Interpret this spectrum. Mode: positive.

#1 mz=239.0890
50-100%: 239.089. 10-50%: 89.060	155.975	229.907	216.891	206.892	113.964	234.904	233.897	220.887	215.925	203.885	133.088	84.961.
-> The ion is C10H16NaO5+. This ion alone may not settle the call. Some main peaks are unassigned, so the spectrum may be mixed. Eluted at 11.3 min.

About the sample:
Organism or sample type: Homo sapiens
Mass spectrometer: Q Exactive
Study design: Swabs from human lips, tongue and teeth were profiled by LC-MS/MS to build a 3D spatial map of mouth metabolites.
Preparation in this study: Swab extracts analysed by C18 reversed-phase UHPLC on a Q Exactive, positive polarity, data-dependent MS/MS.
Method: C18 RP-UHPLC, Q Exactive, positive mode
Material: mouth swab
Project: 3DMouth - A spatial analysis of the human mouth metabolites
Keywords: Human, Swab, Mouth, Teeth
